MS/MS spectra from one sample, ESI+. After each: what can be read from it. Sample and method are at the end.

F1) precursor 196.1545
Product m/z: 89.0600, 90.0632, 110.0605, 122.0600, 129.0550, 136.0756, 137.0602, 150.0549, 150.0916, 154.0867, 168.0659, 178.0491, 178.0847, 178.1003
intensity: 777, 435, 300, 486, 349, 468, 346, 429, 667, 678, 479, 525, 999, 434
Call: Tentative composition C8H22NO4+. This scan alone may not settle the call. Retention 1.1 min.

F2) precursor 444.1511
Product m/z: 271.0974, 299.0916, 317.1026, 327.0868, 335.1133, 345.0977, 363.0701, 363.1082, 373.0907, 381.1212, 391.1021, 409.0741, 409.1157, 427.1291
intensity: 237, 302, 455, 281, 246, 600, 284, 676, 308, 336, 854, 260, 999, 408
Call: Likely formula C19H22O11 ([M+NH4]+, ion C19H26NO11+). Estimated probability 0.97. Retention 0.7 min.
Assigned peaks: 271.0974 C16H15O4+ | 299.0916 C17H15O5+ | 317.1026 C17H17O6+ | 327.0868 C18H15O6+ | 335.1133 C17H19O7+ | 345.0977 C18H17O7+ (loss of CH9NO4) | 363.1082 C18H19O8+ (loss of CH7NO3) | 391.1021 C19H19O9+ (loss of 2 H2O + NH3)

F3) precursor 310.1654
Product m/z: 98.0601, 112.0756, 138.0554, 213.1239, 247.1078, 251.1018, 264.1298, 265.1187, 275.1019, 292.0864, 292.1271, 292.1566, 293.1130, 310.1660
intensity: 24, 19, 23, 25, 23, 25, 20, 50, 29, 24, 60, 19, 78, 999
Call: Composition C16H24NO5+; not identified further. This ion alone may not settle the call. Retention 1.0 min.

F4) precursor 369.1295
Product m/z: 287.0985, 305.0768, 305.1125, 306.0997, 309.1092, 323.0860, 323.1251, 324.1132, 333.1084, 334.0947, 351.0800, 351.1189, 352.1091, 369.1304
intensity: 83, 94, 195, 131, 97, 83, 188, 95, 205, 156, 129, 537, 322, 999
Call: Composition C16H21N2O8+; not identified further. This scan alone may not settle the call. Estimated probability 0.92. Retention 1.0 min.
Assigned peaks: 305.0768 C14H13N2O6+ (loss of C2H8O2) | 305.1125 C15H17N2O5+ (loss of CH2O2 + H2O) | 309.1092 C14H17N2O6+ (loss of C2H4O2) | 333.1084 C16H17N2O6+ (loss of 2 H2O) | 351.1189 C16H19N2O7+ (loss of H2O) | 369.1304 precursor

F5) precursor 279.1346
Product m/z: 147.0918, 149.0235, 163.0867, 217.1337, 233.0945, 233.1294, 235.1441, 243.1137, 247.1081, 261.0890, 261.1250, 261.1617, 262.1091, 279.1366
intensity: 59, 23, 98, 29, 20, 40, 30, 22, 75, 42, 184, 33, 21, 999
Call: Losses from the precursor: H2O to 261.1250, CH4O to 247.1081, CH2O2 to 233.1294, C5H8O4 to 147.0918. Small ions: 147.0918 C9H11N2+. Formula: undetermined. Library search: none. Retention 0.7 min.

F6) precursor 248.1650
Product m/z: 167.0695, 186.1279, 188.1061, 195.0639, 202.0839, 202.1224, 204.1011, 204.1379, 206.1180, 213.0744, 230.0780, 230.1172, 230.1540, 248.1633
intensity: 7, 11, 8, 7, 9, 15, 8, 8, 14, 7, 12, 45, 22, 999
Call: Tentative composition C15H22NO2+. Estimated probability 0.57. Retention 0.7 min.
Assigned peaks: 186.1279 C13H16N+ (loss of C2H6O2) | 202.1224 C13H16NO+ (loss of C2H6O) | 204.1011 C12H14NO2+ (loss of C3H8) | 204.1379 C13H18NO+ (loss of C2H4O) | 206.1180 C12H16NO2+ (loss of C3H6) | 230.1540 C15H20NO+ (loss of H2O) | 248.1633 precursor

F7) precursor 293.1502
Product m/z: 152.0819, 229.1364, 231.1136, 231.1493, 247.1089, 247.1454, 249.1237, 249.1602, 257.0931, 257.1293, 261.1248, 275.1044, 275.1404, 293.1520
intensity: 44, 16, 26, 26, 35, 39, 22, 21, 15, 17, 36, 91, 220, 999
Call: Losses from the precursor: H2O to 275.1404, CH4O to 261.1248, CH2O2 to 247.1454, C2H6O to 247.1089. Formula: undetermined. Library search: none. Retention 0.7 min.

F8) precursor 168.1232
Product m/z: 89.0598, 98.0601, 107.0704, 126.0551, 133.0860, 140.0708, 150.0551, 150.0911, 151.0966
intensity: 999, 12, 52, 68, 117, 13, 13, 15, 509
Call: [M+NH4]+ of C6H14O4, probably Triethylene glycol, OCCOCCOCCO. Estimated probability 0.81. Retention 1.1 min.
Ranked candidates for C6H14O4 [M+NH4]+: Triethylene glycol, OCCOCCOCCO, p=0.81 | other, p=0.19
Assigned peaks: 89.0598 C4H9O2+ (loss of C2H9NO2) | 107.0704 C4H11O3+ (loss of C2H7NO) | 133.0860 C6H13O3+ (loss of H2O + NH3) | 151.0966 C6H15O4+ (loss of NH3)

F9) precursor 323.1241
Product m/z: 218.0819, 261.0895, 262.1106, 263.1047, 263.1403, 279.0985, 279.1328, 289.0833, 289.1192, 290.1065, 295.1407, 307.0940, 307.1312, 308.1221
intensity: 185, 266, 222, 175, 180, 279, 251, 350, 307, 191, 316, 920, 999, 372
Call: Composition C15H19N2O6+; not identified further. This scan alone may not settle the call. Retention 1.0 min.

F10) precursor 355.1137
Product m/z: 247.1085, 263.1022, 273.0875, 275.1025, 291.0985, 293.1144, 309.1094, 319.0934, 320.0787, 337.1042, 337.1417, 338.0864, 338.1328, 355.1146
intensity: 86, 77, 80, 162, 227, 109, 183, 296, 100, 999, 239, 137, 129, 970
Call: Likely formula C15H18N2O8 ([M+H]+, ion C15H19N2O8+). Estimated probability 0.87. Retention 1.0 min.
Assigned peaks: 247.1085 C13H15N2O3+ | 263.1022 C13H15N2O4+ (loss of C2H4O4) | 273.0875 C14H13N2O4+ (loss of CH6O4) | 275.1025 C14H15N2O4+ (loss of CH4O4) | 291.0985 C14H15N2O5+ (loss of CH2O2 + H2O) | 293.1144 C14H17N2O5+ (loss of CH2O3) | 319.0934 C15H15N2O6+ (loss of 2 H2O) | 337.1042 C15H17N2O7+ (loss of H2O) | 338.0864 C15H16NO8+ (loss of NH3) | 355.1146 precursor

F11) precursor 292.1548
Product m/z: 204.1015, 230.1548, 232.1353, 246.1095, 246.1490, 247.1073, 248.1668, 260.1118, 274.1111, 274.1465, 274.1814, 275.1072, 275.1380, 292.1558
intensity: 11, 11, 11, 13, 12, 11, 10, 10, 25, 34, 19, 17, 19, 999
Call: Tentative composition C16H22NO4+. Retention 0.7 min.

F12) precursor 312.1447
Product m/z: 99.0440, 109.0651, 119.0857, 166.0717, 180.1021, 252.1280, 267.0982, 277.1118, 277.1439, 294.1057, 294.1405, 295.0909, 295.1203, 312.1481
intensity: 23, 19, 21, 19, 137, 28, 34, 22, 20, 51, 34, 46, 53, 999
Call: Losses from the precursor: C5H8O4 to 180.1021, C8H13NO5 to 109.0651. Small ions: 119.0857 C9H11+, 109.0651 C7H9O+, 99.0440 C5H7O2+. Formula: undetermined. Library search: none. Retention 0.9 min.

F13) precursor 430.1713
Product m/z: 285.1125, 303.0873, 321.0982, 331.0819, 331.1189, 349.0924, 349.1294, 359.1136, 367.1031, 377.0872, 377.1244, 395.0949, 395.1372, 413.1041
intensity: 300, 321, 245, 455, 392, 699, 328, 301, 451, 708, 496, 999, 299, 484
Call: Likely formula C19H24O10 ([M+NH4]+, ion C19H28NO10+). Estimated probability 0.95. Retention 0.8 min.
Assigned peaks: 285.1125 C17H17O4+ | 303.0873 C16H15O6+ | 331.0819 C17H15O7+ (loss of C2H13NO3) | 331.1189 C18H19O6+ (loss of CH9NO4) | 349.0924 C17H17O8+ (loss of C2H11NO2) | 349.1294 C18H21O7+ (loss of CH7NO3) | 359.1136 C19H19O7+ (loss of H9NO3) | 367.1031 C17H19O9+ (loss of C2H9NO) | 377.1244 C19H21O8+ (loss of 2 H2O + NH3)

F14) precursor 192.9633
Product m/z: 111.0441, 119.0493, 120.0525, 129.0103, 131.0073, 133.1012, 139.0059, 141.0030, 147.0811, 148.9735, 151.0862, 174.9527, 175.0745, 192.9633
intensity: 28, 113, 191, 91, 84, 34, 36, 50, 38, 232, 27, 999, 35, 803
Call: Losses from the precursor: H2O to 174.9527, CO2 to 148.9735. Formula: undetermined. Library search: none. Retention 0.9 min.

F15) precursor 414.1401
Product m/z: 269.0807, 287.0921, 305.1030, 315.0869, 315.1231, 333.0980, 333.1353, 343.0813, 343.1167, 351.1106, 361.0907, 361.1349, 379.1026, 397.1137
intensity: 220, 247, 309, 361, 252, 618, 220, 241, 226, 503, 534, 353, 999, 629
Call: Likely formula C18H20O10 ([M+NH4]+, ion C18H24NO10+). Estimated probability 0.88. Retention 0.7 min.
Assigned peaks: 269.0807 C16H13O4+ | 287.0921 C16H15O5+ | 305.1030 C16H17O6+ | 315.0869 C17H15O6+ (loss of CH9NO4) | 333.0980 C17H17O7+ (loss of CH7NO3) | 343.0813 C18H15O7+ (loss of H9NO3) | 379.1026 C18H19O9+ (loss of H2O + NH3) | 397.1137 C18H21O10+ (loss of NH3)

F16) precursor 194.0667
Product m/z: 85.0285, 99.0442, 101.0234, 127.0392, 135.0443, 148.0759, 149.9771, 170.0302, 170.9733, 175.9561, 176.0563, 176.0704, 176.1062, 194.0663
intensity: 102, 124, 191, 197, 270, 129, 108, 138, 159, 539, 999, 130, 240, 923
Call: Likely formula C6H11NO6 ([M+H]+, ion C6H12NO6+). Retention 0.9 min.

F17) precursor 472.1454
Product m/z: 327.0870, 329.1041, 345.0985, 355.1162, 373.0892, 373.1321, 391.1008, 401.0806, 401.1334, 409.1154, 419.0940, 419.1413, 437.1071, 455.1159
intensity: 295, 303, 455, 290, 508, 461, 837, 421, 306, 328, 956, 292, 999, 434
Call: Composition C20H26NO12+; not identified further. Retention 0.7 min.

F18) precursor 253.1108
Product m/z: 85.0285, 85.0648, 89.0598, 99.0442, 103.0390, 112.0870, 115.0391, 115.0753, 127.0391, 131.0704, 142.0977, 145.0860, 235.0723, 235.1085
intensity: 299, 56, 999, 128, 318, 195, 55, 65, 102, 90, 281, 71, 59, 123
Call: Small ions: 145.0860 C7H13O3+, 142.0977 C6H12N3O+, 131.0704 C6H11O3+, 115.0753 C6H11O2+, 112.0870 C5H10N3+, 103.0390 C4H7O3+, 89.0598 C4H9O2+, 85.0648 C5H9O+. Formula: undetermined. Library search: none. Retention 0.9 min.

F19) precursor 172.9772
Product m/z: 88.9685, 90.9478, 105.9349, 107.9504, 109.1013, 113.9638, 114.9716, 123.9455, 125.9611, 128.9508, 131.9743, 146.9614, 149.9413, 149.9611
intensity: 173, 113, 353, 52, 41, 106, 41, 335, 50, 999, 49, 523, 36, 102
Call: Likely inorganic or metal-containing ion. Estimated probability 0.80. Retention 0.9 min.

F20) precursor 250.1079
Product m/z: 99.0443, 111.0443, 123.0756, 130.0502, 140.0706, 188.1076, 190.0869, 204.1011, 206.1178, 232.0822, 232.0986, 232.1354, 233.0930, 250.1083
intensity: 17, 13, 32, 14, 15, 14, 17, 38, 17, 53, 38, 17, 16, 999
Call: Composition C13H16NO4+; not identified further. This scan alone may not settle the call. Estimated probability 0.94. Retention 0.9 min.
Assigned peaks: 99.0443 C5H7O2+ | 111.0443 C6H7O2+ | 130.0502 C5H8NO3+ | 140.0706 C7H10NO2+ | 188.1076 C12H14NO+ (loss of CH2O3) | 190.0869 C11H12NO2+ (loss of C2H4O2) | 204.1011 C12H14NO2+ (loss of CH2O2) | 206.1178 C12H16NO2+ (loss of CO2) | 250.1083 precursor

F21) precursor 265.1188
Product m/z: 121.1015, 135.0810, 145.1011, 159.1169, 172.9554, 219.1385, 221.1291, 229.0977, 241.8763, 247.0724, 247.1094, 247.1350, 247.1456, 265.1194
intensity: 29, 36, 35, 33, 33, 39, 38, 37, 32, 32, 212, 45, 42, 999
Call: Composition C13H17N2O4+; not identified further. This scan alone may not settle the call. Retention 0.8 min.

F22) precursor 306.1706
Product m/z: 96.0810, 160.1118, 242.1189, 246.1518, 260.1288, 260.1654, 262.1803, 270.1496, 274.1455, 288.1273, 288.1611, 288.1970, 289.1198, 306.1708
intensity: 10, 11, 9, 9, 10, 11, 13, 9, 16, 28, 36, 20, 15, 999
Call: Composition C17H24NO4+; not identified further. This scan alone may not settle the call. Retention 0.7 min.

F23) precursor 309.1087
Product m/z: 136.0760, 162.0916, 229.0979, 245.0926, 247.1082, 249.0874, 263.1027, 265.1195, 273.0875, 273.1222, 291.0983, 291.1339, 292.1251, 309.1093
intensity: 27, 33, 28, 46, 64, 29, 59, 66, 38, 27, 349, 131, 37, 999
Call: Likely formula C14H16N2O6 ([M+H]+, ion C14H17N2O6+). Estimated probability 0.87. Retention 1.0 min.
Ranked candidates for C14H16N2O6 [M+H]+: Indicaxanthin, O=C([O-])C1=CC(=CC=[N+]2CCCC2C(=O)O)CC(C(=O)O)N1, p=0.10 | other, p=0.90
Assigned peaks: 136.0760 C8H10NO+ | 162.0916 C10H12NO+ | 229.0979 C13H13N2O2+ (loss of CH4O4) | 245.0926 C13H13N2O3+ (loss of CH2O2 + H2O) | 247.1082 C13H15N2O3+ (loss of CH2O3) | 249.0874 C12H13N2O4+ (loss of C2H4O2) | 263.1027 C13H15N2O4+ (loss of CH2O2) | 273.0875 C14H13N2O4+ (loss of 2 H2O) | 291.0983 C14H15N2O5+ (loss of H2O) | 309.1093 precursor

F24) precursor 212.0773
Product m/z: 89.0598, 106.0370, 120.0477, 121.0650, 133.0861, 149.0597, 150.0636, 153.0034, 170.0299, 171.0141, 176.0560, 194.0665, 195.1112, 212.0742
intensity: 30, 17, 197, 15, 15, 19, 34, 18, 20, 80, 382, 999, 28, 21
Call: Tentative composition C6H14NO7+. This ion alone may not settle the call. Estimated probability 0.72. Retention 0.9 min.
Assigned peaks: 176.0560 C6H10NO5+ (loss of 2 H2O) | 194.0665 C6H12NO6+ (loss of H2O) | 212.0742 precursor

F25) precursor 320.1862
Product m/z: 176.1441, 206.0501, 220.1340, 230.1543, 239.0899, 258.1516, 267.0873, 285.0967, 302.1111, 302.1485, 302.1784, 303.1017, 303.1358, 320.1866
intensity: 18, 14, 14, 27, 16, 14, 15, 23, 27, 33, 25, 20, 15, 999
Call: Tentative composition C18H26NO4+. This scan alone may not settle the call. Retention 0.7 min.

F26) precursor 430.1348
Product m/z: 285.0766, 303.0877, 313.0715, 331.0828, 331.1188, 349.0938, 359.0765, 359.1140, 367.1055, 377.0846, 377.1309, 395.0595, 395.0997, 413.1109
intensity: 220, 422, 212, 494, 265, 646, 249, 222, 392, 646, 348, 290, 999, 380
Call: Composition C18H24NO11+; not identified further. Retention 1.1 min.

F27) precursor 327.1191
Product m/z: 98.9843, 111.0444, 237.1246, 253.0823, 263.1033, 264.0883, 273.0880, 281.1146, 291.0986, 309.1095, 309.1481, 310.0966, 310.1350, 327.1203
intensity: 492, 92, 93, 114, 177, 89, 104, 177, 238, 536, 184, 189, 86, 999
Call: Composition C14H19N2O7+; not identified further. Retention 1.0 min.

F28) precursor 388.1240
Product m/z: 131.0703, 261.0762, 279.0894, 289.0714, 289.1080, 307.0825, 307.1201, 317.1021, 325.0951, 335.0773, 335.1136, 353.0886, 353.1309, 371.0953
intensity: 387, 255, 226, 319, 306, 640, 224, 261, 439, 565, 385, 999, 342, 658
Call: Likely formula C16H18O10 ([M+NH4]+, ion C16H22NO10+). Retention 1.0 min.

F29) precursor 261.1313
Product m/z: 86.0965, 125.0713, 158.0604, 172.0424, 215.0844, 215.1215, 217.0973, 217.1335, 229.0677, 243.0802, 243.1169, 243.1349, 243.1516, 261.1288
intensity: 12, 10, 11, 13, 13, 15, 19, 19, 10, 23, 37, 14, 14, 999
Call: Small ions: 125.0713 C6H9N2O+, 86.0965 C5H12N+. Formula: undetermined. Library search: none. Retention 0.7 min.

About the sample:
Source given for the study: environmental samples
Mass spectrometer: Q Exactive
Study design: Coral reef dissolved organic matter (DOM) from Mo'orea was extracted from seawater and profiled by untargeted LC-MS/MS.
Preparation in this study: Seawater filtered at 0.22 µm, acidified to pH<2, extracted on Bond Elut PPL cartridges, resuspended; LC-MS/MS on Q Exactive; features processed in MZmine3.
Setting: coral reef, Mo'orea
Material: seawater DOM (PPL extract)
Method: Q Exactive LC-MS/MS, PPL extract
Study: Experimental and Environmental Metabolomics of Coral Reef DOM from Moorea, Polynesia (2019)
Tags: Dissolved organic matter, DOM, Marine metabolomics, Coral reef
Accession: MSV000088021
